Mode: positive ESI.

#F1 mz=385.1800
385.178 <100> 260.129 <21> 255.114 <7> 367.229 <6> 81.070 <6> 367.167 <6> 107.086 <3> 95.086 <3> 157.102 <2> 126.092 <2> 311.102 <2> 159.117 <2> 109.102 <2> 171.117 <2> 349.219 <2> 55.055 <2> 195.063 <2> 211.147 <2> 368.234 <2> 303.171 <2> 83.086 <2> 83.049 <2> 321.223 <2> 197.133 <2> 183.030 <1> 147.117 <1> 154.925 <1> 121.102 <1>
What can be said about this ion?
By mass alone: 171.117 C13H15+, 159.117 C12H15+, 157.102 C12H13+, 147.117 C11H15+, 126.092 C7H12NO+, 121.102 C9H13+, 109.102 C8H13+, 107.086 C8H11+, 95.086 C7H11+, 83.086 C6H11+, 83.049 C5H7O+, 81.070 C6H9+, 55.055 C4H7+. Formula: undetermined. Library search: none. Retention time: 3.7 min.

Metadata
Species: Rattus norvegicus
Mass spectrometer: Q Exactive
Preparation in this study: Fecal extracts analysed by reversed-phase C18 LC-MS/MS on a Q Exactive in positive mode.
Treatment: prebiotic diet
Setting: chronic disruption of rhythms
Material: feces
Project: ONR Primary - Rat - fecal
